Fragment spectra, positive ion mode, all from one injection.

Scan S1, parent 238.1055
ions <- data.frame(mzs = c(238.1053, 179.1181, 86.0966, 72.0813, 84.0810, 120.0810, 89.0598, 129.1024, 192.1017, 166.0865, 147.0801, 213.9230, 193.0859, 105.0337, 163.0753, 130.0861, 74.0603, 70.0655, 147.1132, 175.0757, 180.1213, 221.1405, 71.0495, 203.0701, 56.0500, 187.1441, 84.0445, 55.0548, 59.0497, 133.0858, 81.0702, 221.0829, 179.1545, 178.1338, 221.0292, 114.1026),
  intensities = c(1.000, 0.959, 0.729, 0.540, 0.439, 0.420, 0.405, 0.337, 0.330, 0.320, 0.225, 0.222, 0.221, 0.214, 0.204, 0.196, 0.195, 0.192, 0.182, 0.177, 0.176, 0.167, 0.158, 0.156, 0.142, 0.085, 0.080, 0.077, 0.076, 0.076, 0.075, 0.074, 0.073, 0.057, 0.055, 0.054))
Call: Tentative composition C10H17NNaO4+. A better scan would help confirm this. (p = 0.70). RT 1.2 min.
Peak formulas, by exact mass: 55.0548 C4H7+; 56.0500 C3H6N+; 59.0497 C3H7O+; 70.0655 C4H8N+; 71.0495 C4H7O+; 72.0813 C4H10N+; 74.0603 C3H8NO+; 81.0702 C6H9+; 84.0445 C4H6NO+; 84.0810 C5H10N+; 86.0966 C5H12N+; 89.0598 C4H9O2+; 105.0337 C7H5O+; 120.0810 C8H10N+; 130.0861 C6H12NO2+; 133.0858 C6H13O3+; 147.0801 C10H11O+; 163.0753 C10H11O2+; 166.0865 C9H12NO2+; 238.1053 C10H17NNaO4+ precursor

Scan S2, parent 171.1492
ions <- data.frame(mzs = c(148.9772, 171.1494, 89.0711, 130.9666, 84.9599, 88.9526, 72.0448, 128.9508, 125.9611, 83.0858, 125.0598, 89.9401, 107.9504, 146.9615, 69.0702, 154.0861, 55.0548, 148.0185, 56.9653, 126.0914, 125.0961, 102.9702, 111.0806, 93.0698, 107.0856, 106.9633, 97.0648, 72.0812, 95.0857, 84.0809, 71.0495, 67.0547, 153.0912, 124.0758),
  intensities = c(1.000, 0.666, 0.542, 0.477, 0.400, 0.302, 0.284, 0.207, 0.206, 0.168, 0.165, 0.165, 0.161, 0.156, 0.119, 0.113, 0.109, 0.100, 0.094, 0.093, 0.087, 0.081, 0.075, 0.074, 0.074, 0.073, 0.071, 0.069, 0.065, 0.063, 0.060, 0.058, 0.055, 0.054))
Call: Tentative composition C9H19N2O+. Much of the strong signal is not assigned to this ion. RT 1.3 min.

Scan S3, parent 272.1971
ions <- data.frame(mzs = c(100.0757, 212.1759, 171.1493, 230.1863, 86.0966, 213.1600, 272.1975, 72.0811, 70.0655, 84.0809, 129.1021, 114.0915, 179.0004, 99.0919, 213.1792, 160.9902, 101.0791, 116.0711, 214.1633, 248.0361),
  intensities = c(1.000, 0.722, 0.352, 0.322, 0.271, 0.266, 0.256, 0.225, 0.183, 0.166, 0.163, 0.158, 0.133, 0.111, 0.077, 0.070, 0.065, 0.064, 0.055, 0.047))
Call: [M+H]+ of C13H25N3O3; best candidate, uncertain: N-[4-[3-acetamidopropyl(acetyl)amino]butyl]acetamide, CC(=O)NCCCCN(CCCNC(C)=O)C(C)=O. Likely class: Carboxylic acids and derivatives. (p = 0.55). RT 1.2 min.
Possible structures for C13H25N3O3 [M+H]+ (probability): N-[4-[3-acetamidopropyl(acetyl)amino]butyl]acetamide, CC(=O)NCCCCN(CCCNC(C)=O)C(C)=O, p=55%; not listed, p=45%
Peak formulas, by exact mass: 70.0655 C4H8N+; 72.0811 C4H10N+; 84.0809 C5H10N+; 86.0966 C5H12N+; 99.0919 C5H11N2+; 100.0757 C5H10NO+; 114.0915 C6H12NO+; 116.0711 C5H10NO2+; 129.1021 C6H13N2O+; 171.1493 C9H19N2O+; 212.1759 C11H22N3O+; 213.1600 C11H21N2O2+; 230.1863 C11H24N3O2+; 272.1975 C13H26N3O3+ precursor

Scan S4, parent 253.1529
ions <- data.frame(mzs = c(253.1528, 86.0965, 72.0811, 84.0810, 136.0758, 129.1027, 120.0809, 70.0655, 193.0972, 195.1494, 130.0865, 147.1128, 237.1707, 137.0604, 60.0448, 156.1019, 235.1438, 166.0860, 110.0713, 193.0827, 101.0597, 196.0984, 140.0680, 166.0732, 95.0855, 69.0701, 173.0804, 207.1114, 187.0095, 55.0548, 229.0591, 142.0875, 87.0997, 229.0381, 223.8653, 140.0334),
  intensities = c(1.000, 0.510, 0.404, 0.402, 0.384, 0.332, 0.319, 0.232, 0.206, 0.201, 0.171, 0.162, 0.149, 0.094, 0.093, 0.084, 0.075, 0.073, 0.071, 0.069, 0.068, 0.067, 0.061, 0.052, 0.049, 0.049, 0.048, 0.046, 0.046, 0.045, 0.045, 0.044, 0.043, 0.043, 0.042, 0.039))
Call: Tentative composition C11H22N2NaO3+. (p = 0.50). RT 1.2 min.
Peak formulas, by exact mass: 55.0548 C4H7+; 60.0448 C2H6NO+; 69.0701 C5H9+; 70.0655 C4H8N+; 72.0811 C4H10N+; 84.0810 C5H10N+; 86.0965 C5H12N+; 95.0855 C7H11+; 101.0597 C5H9O2+; 120.0809 C8H10N+; 129.1027 C6H13N2O+; 130.0865 C6H12NO2+; 136.0758 C8H10NO+; 137.0604 C8H9O2+; 140.0680 C5H11NNaO2+; 147.1128 C6H15N2O2+; 156.1019 C8H14NO2+; 166.0860 C9H12NO2+; 193.0827 C9H14NaO3+; 195.1494 C11H19N2O+; 207.1114 C9H16N2NaO2+; 253.1528 C11H22N2NaO3+ precursor

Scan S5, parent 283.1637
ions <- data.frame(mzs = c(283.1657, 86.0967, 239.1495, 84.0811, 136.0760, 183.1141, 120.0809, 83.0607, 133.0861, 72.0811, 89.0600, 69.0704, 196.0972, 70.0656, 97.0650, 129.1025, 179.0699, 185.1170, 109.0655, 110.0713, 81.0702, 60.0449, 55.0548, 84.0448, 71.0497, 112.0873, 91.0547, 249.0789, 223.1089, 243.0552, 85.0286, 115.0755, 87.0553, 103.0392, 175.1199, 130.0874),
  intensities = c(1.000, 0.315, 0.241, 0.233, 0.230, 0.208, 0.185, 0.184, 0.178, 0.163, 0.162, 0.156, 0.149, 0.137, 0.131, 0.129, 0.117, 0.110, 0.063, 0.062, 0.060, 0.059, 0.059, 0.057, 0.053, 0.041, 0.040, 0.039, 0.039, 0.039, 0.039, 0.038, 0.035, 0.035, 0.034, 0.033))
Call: Tentative composition C14H23N2O4+. The call may need more than this one scan. (p = 0.52). RT 1.2 min.
Peak formulas, by exact mass: 55.0548 C4H7+; 60.0449 C2H6NO+; 69.0704 C5H9+; 70.0656 C4H8N+; 71.0497 C4H7O+; 72.0811 C4H10N+; 81.0702 C6H9+; 83.0607 C4H7N2+; 84.0448 C4H6NO+; 84.0811 C5H10N+; 85.0286 C4H5O2+; 86.0967 C5H12N+; 87.0553 C3H7N2O+; 91.0547 C7H7+; 97.0650 C6H9O+; 103.0392 C4H7O3+; 109.0655 C7H9O+; 115.0755 C6H11O2+; 120.0809 C8H10N+; 129.1025 C6H13N2O+; 130.0874 C6H12NO2+; 136.0760 C8H10NO+; 179.0699 C10H11O3+; 185.1170 C10H17O3+; 196.0972 C10H14NO3+; 223.1089 C11H15N2O3+; 283.1657 C14H23N2O4+ precursor

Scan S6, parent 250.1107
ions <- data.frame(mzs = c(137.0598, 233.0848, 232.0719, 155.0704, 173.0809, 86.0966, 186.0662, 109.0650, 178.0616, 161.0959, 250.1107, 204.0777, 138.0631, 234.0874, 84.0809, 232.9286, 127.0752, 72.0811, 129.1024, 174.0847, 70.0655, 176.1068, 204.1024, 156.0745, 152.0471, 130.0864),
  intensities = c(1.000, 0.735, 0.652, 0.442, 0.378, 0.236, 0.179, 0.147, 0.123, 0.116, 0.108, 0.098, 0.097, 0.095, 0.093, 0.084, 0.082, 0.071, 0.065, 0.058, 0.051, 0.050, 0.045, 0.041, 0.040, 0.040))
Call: Tentative composition C10H20NO4S+. (p = 0.87). RT 1.2 min.
Peak formulas, by exact mass: 109.0650 C7H9O+; 127.0752 C7H11O2+; 137.0598 C8H9O2+; 155.0704 C8H11O3+; 173.0809 C8H13O4+; 233.0848 C10H17O4S+; 250.1107 C10H20NO4S+ precursor

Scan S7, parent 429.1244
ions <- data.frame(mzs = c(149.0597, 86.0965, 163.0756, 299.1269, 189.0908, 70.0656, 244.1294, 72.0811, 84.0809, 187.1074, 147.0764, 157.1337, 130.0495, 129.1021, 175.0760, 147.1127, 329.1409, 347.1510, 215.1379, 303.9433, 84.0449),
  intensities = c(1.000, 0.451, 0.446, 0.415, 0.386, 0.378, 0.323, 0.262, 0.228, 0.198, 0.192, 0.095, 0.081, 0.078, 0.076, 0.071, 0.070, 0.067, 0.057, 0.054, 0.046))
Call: Fragments with one fitting formula: 147.1127 C6H15N2O2+, 147.0764 C5H11N2O3+, 130.0495 C5H8NO3+, 86.0965 C5H12N+, 84.0809 C5H10N+, 72.0811 C4H10N+, 70.0656 C4H8N+. No confident formula. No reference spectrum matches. RT 1.2 min.

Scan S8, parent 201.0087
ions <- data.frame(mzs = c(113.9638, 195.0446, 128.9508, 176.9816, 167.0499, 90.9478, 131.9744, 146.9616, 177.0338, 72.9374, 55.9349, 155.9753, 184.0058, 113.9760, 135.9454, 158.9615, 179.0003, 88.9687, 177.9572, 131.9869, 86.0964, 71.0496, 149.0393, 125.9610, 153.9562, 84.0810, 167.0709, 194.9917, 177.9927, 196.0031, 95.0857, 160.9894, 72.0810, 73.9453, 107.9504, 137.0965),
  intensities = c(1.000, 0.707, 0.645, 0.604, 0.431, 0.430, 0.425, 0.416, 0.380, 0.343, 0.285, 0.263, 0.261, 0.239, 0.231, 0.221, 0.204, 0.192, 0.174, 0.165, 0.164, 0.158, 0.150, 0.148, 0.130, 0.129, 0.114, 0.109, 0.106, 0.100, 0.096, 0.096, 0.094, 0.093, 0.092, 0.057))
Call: Reads as inorganic or metal-containing ion. (p = 0.80). RT 1.2 min.

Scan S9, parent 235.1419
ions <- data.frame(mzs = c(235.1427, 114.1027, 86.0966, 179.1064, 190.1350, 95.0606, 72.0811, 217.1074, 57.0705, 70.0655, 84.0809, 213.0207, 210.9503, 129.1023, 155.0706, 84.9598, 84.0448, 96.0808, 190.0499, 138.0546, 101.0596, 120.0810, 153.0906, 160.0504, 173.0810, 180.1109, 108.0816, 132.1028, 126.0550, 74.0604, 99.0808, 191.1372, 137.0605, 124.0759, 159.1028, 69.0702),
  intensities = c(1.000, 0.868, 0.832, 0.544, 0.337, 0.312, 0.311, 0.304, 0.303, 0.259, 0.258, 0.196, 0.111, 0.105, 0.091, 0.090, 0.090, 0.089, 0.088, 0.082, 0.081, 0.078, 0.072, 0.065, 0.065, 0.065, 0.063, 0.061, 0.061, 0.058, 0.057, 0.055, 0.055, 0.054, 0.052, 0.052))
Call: Fragments with one fitting formula: 132.1028 C6H14NO2+, 108.0816 C7H10N+, 99.0808 C6H11O+, 96.0808 C6H10N+, 95.0606 C5H7N2+, 86.0966 C5H12N+, 84.0809 C5H10N+, 84.0448 C4H6NO+, 74.0604 C3H8NO+, 72.0811 C4H10N+, 70.0655 C4H8N+, 69.0702 C5H9+, 57.0705 C4H9+. No confident formula. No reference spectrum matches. RT 1.2 min.

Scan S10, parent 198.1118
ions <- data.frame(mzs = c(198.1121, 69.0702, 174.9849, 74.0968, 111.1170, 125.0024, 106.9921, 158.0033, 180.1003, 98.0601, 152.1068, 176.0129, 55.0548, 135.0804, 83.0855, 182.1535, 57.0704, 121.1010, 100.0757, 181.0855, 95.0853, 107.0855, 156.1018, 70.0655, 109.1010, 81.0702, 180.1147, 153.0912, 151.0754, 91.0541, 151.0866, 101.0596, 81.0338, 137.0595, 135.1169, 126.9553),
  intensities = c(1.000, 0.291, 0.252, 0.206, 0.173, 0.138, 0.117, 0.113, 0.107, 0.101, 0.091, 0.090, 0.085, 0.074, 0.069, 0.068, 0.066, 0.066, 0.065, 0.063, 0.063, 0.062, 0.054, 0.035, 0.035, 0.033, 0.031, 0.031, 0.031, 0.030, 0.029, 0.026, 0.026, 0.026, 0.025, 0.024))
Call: Tentative composition C10H16NO3+. (p = 0.78). RT 1.2 min.
Peak formulas, by exact mass: 55.0548 C4H7+; 57.0704 C4H9+; 69.0702 C5H9+; 70.0655 C4H8N+; 74.0968 C4H12N+; 81.0338 C5H5O+; 81.0702 C6H9+; 83.0855 C6H11+; 91.0541 C7H7+; 95.0853 C7H11+; 98.0601 C5H8NO+; 100.0757 C5H10NO+; 101.0596 C5H9O2+; 107.0855 C8H11+; 109.1010 C8H13+; 111.1170 C8H15+; 121.1010 C9H13+; 135.0804 C9H11O+; 137.0595 C8H9O2+; 151.0754 C9H11O2+; 152.1068 C9H14NO+; 153.0912 C9H13O2+; 156.1018 C8H14NO2+; 181.0855 C10H13O3+; 198.1121 C10H16NO3+ precursor

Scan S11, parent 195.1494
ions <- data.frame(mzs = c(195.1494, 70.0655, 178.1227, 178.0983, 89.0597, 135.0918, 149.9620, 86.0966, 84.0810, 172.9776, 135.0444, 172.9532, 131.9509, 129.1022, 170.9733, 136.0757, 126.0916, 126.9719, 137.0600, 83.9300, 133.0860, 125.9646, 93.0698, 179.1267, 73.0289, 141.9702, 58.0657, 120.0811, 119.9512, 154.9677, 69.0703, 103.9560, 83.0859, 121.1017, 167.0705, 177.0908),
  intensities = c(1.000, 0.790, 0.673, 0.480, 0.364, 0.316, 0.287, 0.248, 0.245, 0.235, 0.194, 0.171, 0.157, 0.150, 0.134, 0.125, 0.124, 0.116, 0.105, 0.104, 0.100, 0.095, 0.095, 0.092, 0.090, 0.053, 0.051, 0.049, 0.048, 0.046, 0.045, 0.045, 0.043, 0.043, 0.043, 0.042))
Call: Ion C11H19N2O+, likely [M+NH4]+ of C11H15NO; structure open. A better scan would help confirm this. (p = 0.81). RT 1.2 min.
Peak formulas, by exact mass: 58.0657 C3H8N+; 69.0703 C5H9+; 70.0655 C4H8N+; 83.0859 C6H11+; 84.0810 C5H10N+; 86.0966 C5H12N+; 93.0698 C7H9+; 120.0811 C8H10N+; 121.1017 C9H13+; 126.0916 C7H12NO+; 129.1022 C6H13N2O+; 135.0918 C8H11N2+; 136.0757 C8H10NO+; 178.1227 C11H16NO+; 195.1494 C11H19N2O+ precursor

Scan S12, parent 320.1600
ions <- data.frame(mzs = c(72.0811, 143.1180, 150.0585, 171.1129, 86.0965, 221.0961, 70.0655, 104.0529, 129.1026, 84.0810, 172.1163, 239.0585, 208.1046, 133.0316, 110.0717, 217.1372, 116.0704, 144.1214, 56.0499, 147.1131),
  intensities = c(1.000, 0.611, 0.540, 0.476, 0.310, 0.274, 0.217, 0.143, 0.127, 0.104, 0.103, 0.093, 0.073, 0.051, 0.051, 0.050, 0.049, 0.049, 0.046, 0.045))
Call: Tentative composition C16H22N3O4+. Another ion of the same compound would help confirm this. (p = 0.71). RT 1.2 min.
Peak formulas, by exact mass: 56.0499 C3H6N+; 70.0655 C4H8N+; 72.0811 C4H10N+; 84.0810 C5H10N+; 86.0965 C5H12N+; 110.0717 C5H8N3+; 116.0704 C5H10NO2+; 129.1026 C6H13N2O+; 143.1180 C7H15N2O+; 147.1131 C6H15N2O2+; 171.1129 C8H15N2O2+; 221.0961 C14H11N3+•

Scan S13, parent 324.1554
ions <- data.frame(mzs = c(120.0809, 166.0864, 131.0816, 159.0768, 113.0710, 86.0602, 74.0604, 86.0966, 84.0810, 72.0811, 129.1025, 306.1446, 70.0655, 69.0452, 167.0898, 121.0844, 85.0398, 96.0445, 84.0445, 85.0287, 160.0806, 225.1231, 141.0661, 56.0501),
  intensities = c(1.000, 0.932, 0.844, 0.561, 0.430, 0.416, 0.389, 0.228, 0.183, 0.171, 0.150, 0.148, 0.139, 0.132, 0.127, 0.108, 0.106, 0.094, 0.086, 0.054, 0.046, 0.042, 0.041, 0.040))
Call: Tentatively Gly-Thr-Phe, CC(O)C(NC(=O)CN)C(=O)NC(Cc1ccccc1)C(=O)O or a related isomer (C15H21N3O5, [M+H]+). Likely class: Carboxylic acids and derivatives. (p = 0.63). RT 1.3 min.
Possible structures for C15H21N3O5 [M+H]+ (probability): Gly-Thr-Phe, CC(O)C(NC(=O)CN)C(=O)NC(Cc1ccccc1)C(=O)O, p=63%; Thr-Gly-Phe, CC(O)C(N)C(=O)NCC(=O)NC(Cc1ccccc1)C(=O)O, p=5%; not listed, p=32%
Peak formulas, by exact mass: 56.0501 C3H6N+; 69.0452 C3H5N2+; 70.0655 C4H8N+; 72.0811 C4H10N+; 74.0604 C3H8NO+; 84.0445 C4H6NO+; 84.0810 C5H10N+; 85.0287 C4H5O2+; 85.0398 C3H5N2O+; 86.0602 C4H8NO+; 86.0966 C5H12N+; 96.0445 C5H6NO+; 113.0710 C5H9N2O+; 120.0809 C8H10N+; 129.1025 C6H13N2O+; 131.0816 C5H11N2O2+; 141.0661 C6H9N2O2+; 159.0768 C6H11N2O3+; 166.0864 C9H12NO2+; 225.1231 C11H17N2O3+; 306.1446 C15H20N3O4+

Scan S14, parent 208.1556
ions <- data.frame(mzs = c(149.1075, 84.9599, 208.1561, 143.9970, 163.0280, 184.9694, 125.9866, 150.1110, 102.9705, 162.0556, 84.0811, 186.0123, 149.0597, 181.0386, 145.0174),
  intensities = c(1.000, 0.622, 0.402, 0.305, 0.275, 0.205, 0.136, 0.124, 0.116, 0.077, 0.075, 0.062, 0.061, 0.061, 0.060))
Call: Tentative composition C10H18N5+. The call may need more than this one scan. Much of the strong signal is not assigned to this ion. RT 1.2 min.

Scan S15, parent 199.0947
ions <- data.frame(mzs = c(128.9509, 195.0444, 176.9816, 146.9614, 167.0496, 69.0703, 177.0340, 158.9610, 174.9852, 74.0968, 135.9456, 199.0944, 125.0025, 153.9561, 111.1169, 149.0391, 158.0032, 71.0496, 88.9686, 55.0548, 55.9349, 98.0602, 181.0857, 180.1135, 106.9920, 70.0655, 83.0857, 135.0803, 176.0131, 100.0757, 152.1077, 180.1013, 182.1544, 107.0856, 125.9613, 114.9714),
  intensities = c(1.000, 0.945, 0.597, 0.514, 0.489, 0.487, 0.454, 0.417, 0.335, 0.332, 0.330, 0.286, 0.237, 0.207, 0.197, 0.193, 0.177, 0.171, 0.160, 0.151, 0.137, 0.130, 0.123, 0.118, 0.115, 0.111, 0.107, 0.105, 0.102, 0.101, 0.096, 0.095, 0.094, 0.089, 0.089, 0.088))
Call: Fragments with one fitting formula: 111.1169 C8H15+, 107.0856 C8H11+, 83.0857 C6H11+, 71.0496 C4H7O+, 70.0655 C4H8N+, 69.0703 C5H9+, 55.0548 C4H7+. No confident formula. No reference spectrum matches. RT 1.2 min.

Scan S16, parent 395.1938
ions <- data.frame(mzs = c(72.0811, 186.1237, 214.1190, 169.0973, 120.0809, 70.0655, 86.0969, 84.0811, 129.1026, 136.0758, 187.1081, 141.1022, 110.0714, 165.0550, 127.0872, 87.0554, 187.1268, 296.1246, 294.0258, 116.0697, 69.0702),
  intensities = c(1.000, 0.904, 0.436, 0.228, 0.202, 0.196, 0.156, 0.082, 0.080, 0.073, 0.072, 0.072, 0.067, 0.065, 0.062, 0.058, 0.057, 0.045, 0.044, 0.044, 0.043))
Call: Tentatively Asn-Val-Tyr, CC(C)C(NC(=O)C(N)CC(N)=O)C(=O)NC(Cc1ccc(O)cc1)C(=O)O or a related isomer (C18H26N4O6, [M+H]+). (p = 0.53). RT 1.2 min.
Possible structures for C18H26N4O6 [M+H]+ (probability): Asn-Val-Tyr, CC(C)C(NC(=O)C(N)CC(N)=O)C(=O)NC(Cc1ccc(O)cc1)C(=O)O, p=53%; Val-Asn-Tyr, CC(C)C(N)C(=O)NC(CC(N)=O)C(=O)NC(Cc1ccc(O)cc1)C(=O)O, p=4%; not listed, p=43%
Peak formulas, by exact mass: 69.0702 C5H9+; 70.0655 C4H8N+; 72.0811 C4H10N+; 84.0811 C5H10N+; 86.0969 C5H12N+; 87.0554 C3H7N2O+; 110.0714 C5H8N3+; 120.0809 C8H10N+; 127.0872 C6H11N2O+; 129.1026 C6H13N2O+; 136.0758 C8H10NO+; 141.1022 C7H13N2O+; 165.0550 C9H9O3+; 169.0973 C8H13N2O2+; 186.1237 C8H16N3O2+; 187.1081 C8H15N2O3+; 214.1190 C9H16N3O3+; 296.1246 C13H18N3O5+

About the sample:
Species: Rattus norvegicus
MS platform: Q Exactive
Study design: Fecal metabolomics of male Sprague Dawley rats fed a control diet or a prebiotic diet (galactooligosaccharides and polydextrose) over several weeks. Samples were collected at two research sites, alongside environmental and blank controls.
Run details: material: feces
Project: ONR RatStudy
Repository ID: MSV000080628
